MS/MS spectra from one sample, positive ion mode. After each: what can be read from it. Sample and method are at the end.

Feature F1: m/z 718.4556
1) mz=718.459 int=75 precursor
2) mz=716.897 int=8
3) mz=614.972 int=8
4) mz=527.306 int=7 C24H47O12+
5) mz=503.335 int=7
6) mz=493.801 int=7
7) mz=479.281 int=7
8) mz=242.115 int=7
9) mz=208.094 int=7
10) mz=200.134 int=19
11) mz=199.134 int=100 C14H17N+•
12) mz=173.082 int=8
13) mz=167.142 int=7 C11H19O+
14) mz=153.069 int=7 C12H9+
15) mz=147.129 int=6
16) mz=131.165 int=9
17) mz=117.058 int=7
18) mz=89.061 int=38
Assignment: Tentative composition C33H68NO15+. A better scan would help confirm this. Estimated probability 0.81. Elutes at 4.2 min.

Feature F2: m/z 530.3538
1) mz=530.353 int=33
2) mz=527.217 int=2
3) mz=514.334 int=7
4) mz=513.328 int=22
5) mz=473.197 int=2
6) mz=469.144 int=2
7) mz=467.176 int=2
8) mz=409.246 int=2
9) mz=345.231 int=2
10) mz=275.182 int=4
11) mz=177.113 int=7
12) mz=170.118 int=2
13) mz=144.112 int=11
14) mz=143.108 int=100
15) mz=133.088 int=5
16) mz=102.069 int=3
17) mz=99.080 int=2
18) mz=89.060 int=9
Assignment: The ion is C24H52NO11+. A better scan would help confirm this. Elutes at 4.3 min.

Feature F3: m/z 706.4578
1) mz=706.458 int=100 precursor
2) mz=704.434 int=5
3) mz=704.369 int=3
4) mz=690.432 int=7
5) mz=689.424 int=12
6) mz=587.349 int=4
7) mz=337.200 int=4 C19H29O5+
8) mz=287.182 int=4
9) mz=262.154 int=4
10) mz=221.139 int=7
11) mz=187.130 int=6
12) mz=163.099 int=4
13) mz=151.075 int=3
14) mz=144.113 int=8
15) mz=143.107 int=93 C8H15O2+
16) mz=133.090 int=13
17) mz=99.083 int=4
18) mz=89.063 int=9
Assignment: Tentative composition C32H68NO15+. A better scan would help confirm this. Estimated probability 0.82. Elutes at 4.4 min.

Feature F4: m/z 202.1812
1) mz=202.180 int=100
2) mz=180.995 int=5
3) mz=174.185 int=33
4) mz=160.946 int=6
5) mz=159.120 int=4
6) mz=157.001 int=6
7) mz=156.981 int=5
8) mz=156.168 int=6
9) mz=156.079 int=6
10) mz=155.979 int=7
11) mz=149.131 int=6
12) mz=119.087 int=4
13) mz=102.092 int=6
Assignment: The ion is C11H24NO2+. A better scan would help confirm this. Elutes at 4.3 min.

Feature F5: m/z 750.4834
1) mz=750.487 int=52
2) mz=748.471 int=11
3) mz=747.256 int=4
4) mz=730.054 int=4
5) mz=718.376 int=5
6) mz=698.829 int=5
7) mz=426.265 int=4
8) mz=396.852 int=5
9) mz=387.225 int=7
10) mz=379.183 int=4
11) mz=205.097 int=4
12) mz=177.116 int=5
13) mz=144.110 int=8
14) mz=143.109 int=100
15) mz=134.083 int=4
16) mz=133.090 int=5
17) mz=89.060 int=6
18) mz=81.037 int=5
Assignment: Tentative composition C34H72NO16+. A better scan would help confirm this. Much of the strong signal is not assigned to this ion. Elutes at 4.4 min.

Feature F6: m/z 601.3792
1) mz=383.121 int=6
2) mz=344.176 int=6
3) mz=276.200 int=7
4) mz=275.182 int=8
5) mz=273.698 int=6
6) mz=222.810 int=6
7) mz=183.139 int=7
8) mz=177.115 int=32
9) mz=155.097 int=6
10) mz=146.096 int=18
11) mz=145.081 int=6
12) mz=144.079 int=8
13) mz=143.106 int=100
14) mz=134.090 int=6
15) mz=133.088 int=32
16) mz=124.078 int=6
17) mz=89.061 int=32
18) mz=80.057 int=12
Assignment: Tentative composition C28H57O13+. A better scan would help confirm this. Much of the strong signal is not assigned to this ion. Elutes at 4.4 min.

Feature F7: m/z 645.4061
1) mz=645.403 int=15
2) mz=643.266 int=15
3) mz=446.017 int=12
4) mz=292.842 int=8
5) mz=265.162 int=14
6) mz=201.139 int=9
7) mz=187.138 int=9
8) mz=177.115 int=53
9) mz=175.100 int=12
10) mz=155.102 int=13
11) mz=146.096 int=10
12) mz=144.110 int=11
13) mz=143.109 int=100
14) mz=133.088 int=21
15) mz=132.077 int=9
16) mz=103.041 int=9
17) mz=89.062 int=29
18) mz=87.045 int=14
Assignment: The ion is C30H61O14+. Much of the strong signal is not assigned to this ion. Elutes at 4.4 min.

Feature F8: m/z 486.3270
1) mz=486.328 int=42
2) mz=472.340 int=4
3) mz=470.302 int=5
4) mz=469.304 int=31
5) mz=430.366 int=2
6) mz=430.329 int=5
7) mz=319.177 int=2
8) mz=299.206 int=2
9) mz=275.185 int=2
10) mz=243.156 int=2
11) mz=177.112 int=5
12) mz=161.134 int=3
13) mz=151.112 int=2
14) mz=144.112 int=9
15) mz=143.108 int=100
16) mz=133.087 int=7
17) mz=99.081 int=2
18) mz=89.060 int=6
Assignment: Tentative composition C22H48NO10+. This ion alone may not settle the call. Elutes at 4.3 min.

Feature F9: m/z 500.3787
1) mz=500.378 int=39 precursor
2) mz=498.210 int=20
3) mz=497.196 int=10
4) mz=484.359 int=28
5) mz=483.351 int=100 C24H51O9+ loss of NH3
6) mz=458.220 int=9
7) mz=440.496 int=10
8) mz=291.220 int=12
9) mz=260.115 int=10
10) mz=233.174 int=14 C12H25O4+
11) mz=199.135 int=18 C14H17N+•
12) mz=178.127 int=9
13) mz=175.131 int=58
14) mz=131.069 int=9
15) mz=125.099 int=11
16) mz=117.091 int=61 C6H13O2+
17) mz=89.060 int=14 C4H9O2+
18) mz=80.055 int=10
Assignment: [M+NH4]+ of C24H50O9; best candidate, uncertain: PPG (8), CC(O)COC(C)COC(C)COC(C)COC(C)COC(C)COC(C)COC(C)CO. Class: Organooxygen compounds. Estimated probability 0.52. Elutes at 4.4 min.
Candidates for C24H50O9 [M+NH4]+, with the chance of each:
  PPG (8), CC(O)COC(C)COC(C)COC(C)COC(C)COC(C)COC(C)COC(C)CO 0.52
  something else 0.48

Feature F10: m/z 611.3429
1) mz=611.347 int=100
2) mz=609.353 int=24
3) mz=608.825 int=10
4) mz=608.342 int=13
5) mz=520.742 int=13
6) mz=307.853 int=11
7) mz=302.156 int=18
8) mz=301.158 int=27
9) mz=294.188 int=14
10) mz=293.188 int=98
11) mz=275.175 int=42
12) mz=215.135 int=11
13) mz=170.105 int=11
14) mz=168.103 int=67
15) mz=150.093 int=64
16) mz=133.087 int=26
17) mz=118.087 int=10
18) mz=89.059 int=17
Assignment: Tentative composition C33H47N4O7+. A better scan would help confirm this. Elutes at 4.2 min.

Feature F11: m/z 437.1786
1) mz=437.178 int=100 precursor
2) mz=377.155 int=24 C18H26NaO7+ loss of C2H4O2
3) mz=359.164 int=4
4) mz=339.185 int=3
5) mz=317.133 int=7 C16H22NaO5+
6) mz=296.208 int=3
7) mz=295.157 int=4
8) mz=236.143 int=3
9) mz=235.133 int=20 C14H19O3+
10) mz=199.134 int=3
11) mz=175.114 int=8
12) mz=157.101 int=3 C12H13+
13) mz=147.083 int=3
14) mz=121.066 int=3
15) mz=119.087 int=5
16) mz=117.066 int=3
17) mz=102.068 int=3
18) mz=89.059 int=3 C4H9O2+
Assignment: Tentative composition C20H30NaO9+. Estimated probability 0.85. Elutes at 4.2 min.

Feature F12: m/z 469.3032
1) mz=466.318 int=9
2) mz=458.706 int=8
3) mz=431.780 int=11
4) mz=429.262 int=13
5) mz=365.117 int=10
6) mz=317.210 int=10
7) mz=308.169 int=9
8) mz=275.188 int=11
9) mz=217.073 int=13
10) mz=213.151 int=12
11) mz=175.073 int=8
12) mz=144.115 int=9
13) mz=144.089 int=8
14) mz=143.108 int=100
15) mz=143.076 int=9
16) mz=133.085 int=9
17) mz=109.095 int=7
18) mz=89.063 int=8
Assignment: Tentative composition C22H45O10+. A better scan would help confirm this. Much of the strong signal is not assigned to this ion. Elutes at 4.3 min.

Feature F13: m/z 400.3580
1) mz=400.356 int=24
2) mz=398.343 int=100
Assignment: The ion is C27H46NO+. A better scan would help confirm this. Elutes at 4.5 min.

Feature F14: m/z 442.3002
1) mz=442.299 int=15 precursor
2) mz=440.255 int=3
3) mz=439.192 int=2
4) mz=427.291 int=2
5) mz=426.273 int=4
6) mz=425.276 int=23 C20H41O9+ loss of NH3
7) mz=396.249 int=3
8) mz=381.042 int=2
9) mz=327.212 int=3
10) mz=299.121 int=2
11) mz=284.222 int=2
12) mz=228.137 int=2
13) mz=187.138 int=3
14) mz=144.109 int=4
15) mz=143.107 int=100 C8H15O2+ (*CCOC(=O)CCCCC)
16) mz=133.085 int=3
17) mz=109.100 int=3
18) mz=89.055 int=2
Assignment: [M+NH4]+ of C20H40O9, probably CCCCCC(=O)OCCOCCOCCOCCOCCOCCOCCO. Estimated probability 0.72. Elutes at 4.2 min.
Candidates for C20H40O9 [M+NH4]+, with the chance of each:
  CCCCCC(=O)OCCOCCOCCOCCOCCOCCOCCO 0.72
  something else 0.28

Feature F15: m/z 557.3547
1) mz=557.348 int=17 precursor
2) mz=555.283 int=5
3) mz=506.610 int=5
4) mz=340.696 int=5
5) mz=275.189 int=6
6) mz=213.147 int=6 C12H21O3+
7) mz=211.130 int=4
8) mz=187.142 int=4
9) mz=177.114 int=19
10) mz=161.131 int=5
11) mz=144.111 int=12
12) mz=143.107 int=100 C8H15O2+
13) mz=133.087 int=10
14) mz=124.083 int=5
15) mz=115.074 int=5
16) mz=102.069 int=6
17) mz=89.060 int=13 C4H9O2+
18) mz=87.045 int=7 C4H7O2+
Assignment: The ion is C26H53O12+. A better scan would help confirm this. Estimated probability 0.92. Elutes at 4.3 min.

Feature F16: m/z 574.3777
1) mz=574.382 int=67 precursor
2) mz=558.354 int=16
3) mz=557.355 int=35 C26H53O12+ loss of NH3
4) mz=557.298 int=4
5) mz=412.960 int=4
6) mz=362.264 int=3
7) mz=319.218 int=3
8) mz=280.187 int=3
9) mz=256.834 int=3
10) mz=239.154 int=4
11) mz=212.098 int=3
12) mz=147.050 int=3
13) mz=144.112 int=12
14) mz=143.107 int=100 C8H15O2+
15) mz=133.086 int=9
16) mz=131.071 int=4
17) mz=99.083 int=6
18) mz=89.060 int=22 C4H9O2+
Assignment: [M+NH4]+ of C26H52O12; best candidate, uncertain: CCCCCC(=O)OCCOCCOCCOCCOCCOCCOCCOCCOCCOCCO. Class: Fatty Acyls. Estimated probability 0.67. Elutes at 4.3 min.
Candidates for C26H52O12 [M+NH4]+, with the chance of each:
  CCCCCC(=O)OCCOCCOCCOCCOCCOCCOCCOCCOCCOCCO 0.67
  CCC(C)(C)C(=O)OCCOCCOCCOCCOCCOCCOCCOCCOCCOCCO 0.04
  something else 0.29

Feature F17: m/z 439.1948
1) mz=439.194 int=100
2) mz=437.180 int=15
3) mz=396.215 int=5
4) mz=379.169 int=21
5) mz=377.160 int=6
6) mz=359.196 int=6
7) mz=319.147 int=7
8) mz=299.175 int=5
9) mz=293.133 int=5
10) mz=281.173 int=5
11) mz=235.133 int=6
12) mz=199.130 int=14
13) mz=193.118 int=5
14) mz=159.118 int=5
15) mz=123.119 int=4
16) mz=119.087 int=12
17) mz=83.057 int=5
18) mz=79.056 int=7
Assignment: Tentative composition C20H32NaO9+. A better scan would help confirm this. Elutes at 4.3 min.

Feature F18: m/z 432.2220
1) mz=430.325 int=7
2) mz=430.262 int=7
3) mz=429.281 int=6
4) mz=414.338 int=33
5) mz=396.331 int=6
6) mz=355.178 int=10
7) mz=355.110 int=6
8) mz=337.215 int=5
9) mz=299.119 int=5
10) mz=296.161 int=10 C16H24O5+•
11) mz=296.127 int=7
12) mz=295.154 int=74 C16H23O5+
13) mz=236.140 int=15 C14H20O3+•
14) mz=235.133 int=100 C14H19O3+
15) mz=175.112 int=37 C12H15O+
16) mz=131.088 int=10
17) mz=121.067 int=6
18) mz=117.071 int=11
Assignment: Tentative composition C20H34NO9+. A better scan would help confirm this. Estimated probability 0.82. Elutes at 4.2 min.

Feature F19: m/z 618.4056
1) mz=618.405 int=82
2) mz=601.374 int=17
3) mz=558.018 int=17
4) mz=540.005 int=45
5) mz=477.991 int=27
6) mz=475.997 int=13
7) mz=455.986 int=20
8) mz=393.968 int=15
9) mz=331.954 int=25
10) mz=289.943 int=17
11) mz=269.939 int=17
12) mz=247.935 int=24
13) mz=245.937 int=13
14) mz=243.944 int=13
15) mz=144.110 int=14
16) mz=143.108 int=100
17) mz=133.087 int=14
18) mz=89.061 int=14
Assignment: The ion is C28H60NO13+. A better scan would help confirm this. Much of the strong signal is not assigned to this ion. Elutes at 4.4 min.

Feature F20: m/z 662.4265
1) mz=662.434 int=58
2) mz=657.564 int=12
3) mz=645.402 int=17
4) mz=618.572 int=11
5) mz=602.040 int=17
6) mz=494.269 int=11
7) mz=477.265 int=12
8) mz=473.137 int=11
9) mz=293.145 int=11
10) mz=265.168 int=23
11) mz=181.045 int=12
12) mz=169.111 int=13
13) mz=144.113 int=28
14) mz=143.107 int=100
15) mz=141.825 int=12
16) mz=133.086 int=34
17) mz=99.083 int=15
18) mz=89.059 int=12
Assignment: Small ions: 143.107 C8H15O2+, 89.059 C4H9O2+. Elutes at 4.4 min.

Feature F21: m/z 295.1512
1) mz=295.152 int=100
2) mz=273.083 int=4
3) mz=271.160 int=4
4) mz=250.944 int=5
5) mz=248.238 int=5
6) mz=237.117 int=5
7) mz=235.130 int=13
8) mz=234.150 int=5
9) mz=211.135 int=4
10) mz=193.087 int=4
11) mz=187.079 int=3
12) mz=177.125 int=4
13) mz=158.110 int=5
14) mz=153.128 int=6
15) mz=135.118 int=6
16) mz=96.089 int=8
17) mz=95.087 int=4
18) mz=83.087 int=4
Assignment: Tentative composition C14H24NaO5+. A better scan would help confirm this. Elutes at 4.3 min.

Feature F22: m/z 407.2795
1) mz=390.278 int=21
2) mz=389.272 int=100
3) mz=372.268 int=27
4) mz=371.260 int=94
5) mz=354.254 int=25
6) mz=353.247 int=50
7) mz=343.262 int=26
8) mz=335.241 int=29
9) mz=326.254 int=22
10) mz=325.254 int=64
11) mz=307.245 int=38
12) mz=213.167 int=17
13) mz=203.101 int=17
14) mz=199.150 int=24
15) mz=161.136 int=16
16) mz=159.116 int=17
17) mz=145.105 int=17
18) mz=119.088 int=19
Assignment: The ion is C24H39O5+. A better scan would help confirm this. Elutes at 4.3 min.

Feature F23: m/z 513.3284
1) mz=513.330 int=4 precursor
2) mz=384.248 int=3
3) mz=346.115 int=4
4) mz=344.872 int=3
5) mz=288.174 int=3
6) mz=231.172 int=3
7) mz=218.173 int=4
8) mz=213.146 int=4
9) mz=200.097 int=4
10) mz=190.129 int=5
11) mz=178.124 int=4
12) mz=145.112 int=5
13) mz=144.110 int=10
14) mz=143.107 int=100 C8H15O2+
15) mz=133.090 int=23
16) mz=126.091 int=6
17) mz=119.087 int=4
18) mz=89.061 int=10
Assignment: [M+H]+ of C24H48O11; best candidate, uncertain: CCCCCC(=O)OCCOCCOCCOCCOCCOCCOCCOCCOCCO. A better scan would help confirm this. Estimated probability 0.58. Elutes at 4.3 min.
Candidates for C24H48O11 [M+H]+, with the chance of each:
  CCCCCC(=O)OCCOCCOCCOCCOCCOCCOCCOCCOCCO 0.58
  something else 0.42

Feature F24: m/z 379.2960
1) mz=379.297 int=69 precursor
2) mz=362.301 int=15
3) mz=362.279 int=16
4) mz=361.285 int=100 C22H37N2O2+ loss of H2O
5) mz=344.258 int=24 C22H34NO2+ loss of H2O + NH3
6) mz=343.220 int=10
7) mz=319.159 int=15
8) mz=273.190 int=11
9) mz=255.164 int=9
10) mz=247.206 int=9 C17H27O+
11) mz=245.186 int=17 C12H25N2O3+
12) mz=245.160 int=8
13) mz=228.179 int=12
14) mz=203.104 int=8
15) mz=185.096 int=10 C13H13O+
16) mz=163.073 int=12
17) mz=147.084 int=10
18) mz=123.118 int=9
Assignment: Tentative composition C22H39N2O3+. Estimated probability 0.66. Elutes at 4.4 min.

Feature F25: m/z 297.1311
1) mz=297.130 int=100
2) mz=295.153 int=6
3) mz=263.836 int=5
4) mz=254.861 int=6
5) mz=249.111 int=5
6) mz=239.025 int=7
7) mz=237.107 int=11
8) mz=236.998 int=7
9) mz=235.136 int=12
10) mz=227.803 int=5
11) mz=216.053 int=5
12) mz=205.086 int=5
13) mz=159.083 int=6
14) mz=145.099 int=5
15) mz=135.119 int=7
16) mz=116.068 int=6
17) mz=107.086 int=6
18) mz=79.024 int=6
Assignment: Tentative composition C13H22NaO6+. A better scan would help confirm this. Elutes at 4.3 min.

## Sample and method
Organism: Homo sapiens
Acquired on: maXis
Study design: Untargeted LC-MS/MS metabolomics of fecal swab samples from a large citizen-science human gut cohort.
Material: feces
Extract: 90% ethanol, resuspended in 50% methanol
Study: AmericanGut3K dataset
Accession: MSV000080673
